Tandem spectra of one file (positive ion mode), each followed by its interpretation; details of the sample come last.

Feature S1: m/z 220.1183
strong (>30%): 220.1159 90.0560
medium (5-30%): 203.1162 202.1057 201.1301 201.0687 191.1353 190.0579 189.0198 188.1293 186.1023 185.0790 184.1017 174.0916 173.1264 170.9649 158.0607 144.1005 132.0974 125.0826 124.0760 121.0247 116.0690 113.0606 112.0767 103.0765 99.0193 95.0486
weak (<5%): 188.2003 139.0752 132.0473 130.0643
Small ions: 125.0826 C5H9N4+. Observed at 0.8 min.

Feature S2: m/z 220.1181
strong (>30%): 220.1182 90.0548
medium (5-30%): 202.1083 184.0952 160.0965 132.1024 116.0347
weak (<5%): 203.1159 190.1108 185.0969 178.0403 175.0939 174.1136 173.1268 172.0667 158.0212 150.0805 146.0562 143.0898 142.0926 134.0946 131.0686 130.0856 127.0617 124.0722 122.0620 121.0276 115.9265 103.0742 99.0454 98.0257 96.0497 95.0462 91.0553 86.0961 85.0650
[M+H]+ of C9H17NO5, probably pantothenic acid, CC(C)(CO)C(O)C(=O)NCCC(=O)O. Confidence 0.79. Observed at 0.8 min.
Chance of each structure for C9H17NO5 [M+H]+: pantothenic acid, CC(C)(CO)C(O)C(=O)NCCC(=O)O (79%); something else (21%)
Peaks: 85.0650 C5H9O+; 86.0961 C5H12N+; 90.0548 C3H8NO2+; 116.0347 C4H6NO3+; 130.0856 C6H12NO2+ (loss of C3H6O3); 132.1024 C6H14NO2+ (loss of C3H4O3); 160.0965 C7H14NO3+ (loss of C2H4O2); 202.1083 C9H16NO4+ (loss of H2O); 220.1182 C9H18NO5+ precursor

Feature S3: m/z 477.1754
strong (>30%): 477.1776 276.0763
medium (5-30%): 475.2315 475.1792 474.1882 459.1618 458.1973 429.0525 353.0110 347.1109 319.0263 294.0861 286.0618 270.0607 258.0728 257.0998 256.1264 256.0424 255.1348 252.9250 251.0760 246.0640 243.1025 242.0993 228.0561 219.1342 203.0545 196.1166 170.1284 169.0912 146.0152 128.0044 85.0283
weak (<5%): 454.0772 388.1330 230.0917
Small ions: 170.1284 C8H16N3O+, 85.0283 C4H5O2+. Observed at 0.9 min.

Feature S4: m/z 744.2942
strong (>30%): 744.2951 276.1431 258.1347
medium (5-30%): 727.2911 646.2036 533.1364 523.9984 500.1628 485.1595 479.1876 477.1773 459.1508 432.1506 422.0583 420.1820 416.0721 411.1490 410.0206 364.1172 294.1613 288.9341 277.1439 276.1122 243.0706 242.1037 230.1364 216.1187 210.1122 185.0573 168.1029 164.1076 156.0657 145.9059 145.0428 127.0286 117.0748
Small ions: 164.1076 C10H14NO+, 156.0657 C7H10NO3+. Observed at 0.9 min.

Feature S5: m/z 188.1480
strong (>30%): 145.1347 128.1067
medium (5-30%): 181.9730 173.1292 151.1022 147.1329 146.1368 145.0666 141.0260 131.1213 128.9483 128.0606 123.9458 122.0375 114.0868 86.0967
Small ions: 86.0967 C5H12N+. Observed at 1.2 min.

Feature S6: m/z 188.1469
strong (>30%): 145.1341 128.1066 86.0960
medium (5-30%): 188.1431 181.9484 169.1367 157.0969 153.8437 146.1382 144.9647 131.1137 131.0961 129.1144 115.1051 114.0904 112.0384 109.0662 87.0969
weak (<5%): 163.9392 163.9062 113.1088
Small ions: 86.0960 C5H12N+. Observed at 1.2 min.

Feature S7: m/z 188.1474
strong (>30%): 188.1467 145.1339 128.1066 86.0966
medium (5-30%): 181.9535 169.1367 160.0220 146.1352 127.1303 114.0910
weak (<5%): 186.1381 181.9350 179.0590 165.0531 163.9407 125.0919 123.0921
Small ions: 86.0966 C5H12N+. Observed at 1.2 min.

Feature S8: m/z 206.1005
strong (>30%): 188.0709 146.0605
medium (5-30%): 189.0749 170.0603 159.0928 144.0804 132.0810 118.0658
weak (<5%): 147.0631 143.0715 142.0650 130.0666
Small ions: 144.0804 C10H10N+, 132.0810 C9H10N+, 118.0658 C8H8N+. Observed at 1.3 min.

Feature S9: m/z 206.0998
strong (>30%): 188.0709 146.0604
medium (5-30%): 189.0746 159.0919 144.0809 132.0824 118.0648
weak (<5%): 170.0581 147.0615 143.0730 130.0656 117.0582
Small ions: 144.0809 C10H10N+, 118.0648 C8H8N+. Observed at 1.4 min.

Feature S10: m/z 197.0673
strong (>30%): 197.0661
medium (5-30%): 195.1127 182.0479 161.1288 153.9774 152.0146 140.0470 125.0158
Tentative composition C7H9N4O3+. Observed at 1.4 min.

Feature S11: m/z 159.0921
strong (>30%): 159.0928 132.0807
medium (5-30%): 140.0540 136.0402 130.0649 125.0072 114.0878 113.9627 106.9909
Ion formula C10H11N2+; adduct and structure open. This scan alone may not settle the call. Confidence 0.96. Observed at 1.4 min.
Chance of each structure: 1,2,3,4-tetrahydropyrrolo[2,3-b]indole, c1ccc2c3c([nH]c2c1)NCC3 as [M+H]+ (17%); 2-amino-1-(1H-indol-3-yl)ethanol, NCC(O)c1c[nH]c2ccccc12 as [M+H-H2O]+ (3%); something else (80%)
Peaks: 130.0649 C9H8N+ (loss of CH3N); 132.0807 C9H10N+ (loss of HCN); 159.0928 C10H11N2+ precursor

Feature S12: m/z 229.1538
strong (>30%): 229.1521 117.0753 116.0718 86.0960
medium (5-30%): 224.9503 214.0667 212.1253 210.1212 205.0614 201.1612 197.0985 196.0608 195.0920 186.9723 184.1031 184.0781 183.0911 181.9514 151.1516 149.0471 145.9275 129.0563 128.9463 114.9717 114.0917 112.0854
Small ions: 114.0917 C6H12NO+, 86.0960 C5H12N+. Observed at 1.6 min.

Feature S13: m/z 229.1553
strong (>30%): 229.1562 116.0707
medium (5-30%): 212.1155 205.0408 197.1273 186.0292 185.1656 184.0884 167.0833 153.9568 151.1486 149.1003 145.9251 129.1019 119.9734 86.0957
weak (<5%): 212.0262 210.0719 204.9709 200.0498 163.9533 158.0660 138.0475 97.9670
Likely formula C11H20N2O3 ([M+H]+, ion C11H21N2O3+). Class: Carboxylic acids and derivatives. This scan alone may not settle the call. Confidence 0.91. Observed at 1.6 min.
Chance of each structure for C11H20N2O3 [M+H]+: H-Ile-Pro-OH, CCC(C)C(N)C(=O)N1CCCC1C(=O)O (8%); Leucylproline, CC(C)CC(N)C(=O)N1CCCC1C(=O)O (5%); something else (87%)
Peaks: 86.0957 C5H12N+; 116.0707 C5H10NO2+; 129.1019 C6H13N2O+; 185.1656 C10H21N2O+ (loss of CO2); 229.1562 C11H21N2O3+ precursor

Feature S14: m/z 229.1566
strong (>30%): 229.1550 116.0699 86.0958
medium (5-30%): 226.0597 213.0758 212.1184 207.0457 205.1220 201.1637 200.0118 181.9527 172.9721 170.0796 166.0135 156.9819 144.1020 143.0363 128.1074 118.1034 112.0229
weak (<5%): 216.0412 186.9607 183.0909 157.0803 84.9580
Small ions: 144.1020 C7H14NO2+, 128.1074 C7H14NO+. Observed at 1.6 min.

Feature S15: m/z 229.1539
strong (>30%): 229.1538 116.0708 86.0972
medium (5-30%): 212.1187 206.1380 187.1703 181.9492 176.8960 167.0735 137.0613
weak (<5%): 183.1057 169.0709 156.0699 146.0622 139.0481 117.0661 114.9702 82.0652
Likely formula C11H20N2O3 ([M+H]+, ion C11H21N2O3+). Class: Carboxylic acids and derivatives. This scan alone may not settle the call. Confidence 0.90. Observed at 1.7 min.
Peaks: 86.0972 C5H12N+; 116.0708 C5H10NO2+; 117.0661 C4H9N2O2+; 229.1538 C11H21N2O3+ precursor

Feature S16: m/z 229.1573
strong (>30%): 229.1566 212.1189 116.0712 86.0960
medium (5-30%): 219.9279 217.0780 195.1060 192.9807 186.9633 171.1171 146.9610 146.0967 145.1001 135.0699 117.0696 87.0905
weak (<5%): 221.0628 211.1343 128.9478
Small ions: 171.1171 C13H15+, 117.0696 C9H9+. Observed at 1.7 min.

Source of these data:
Organism or sample type: Homo sapiens
Acquired on: maXis
Study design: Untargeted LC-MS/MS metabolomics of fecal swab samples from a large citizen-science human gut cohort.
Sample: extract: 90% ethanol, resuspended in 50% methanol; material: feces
Title: AmericanGut3K dataset
Repository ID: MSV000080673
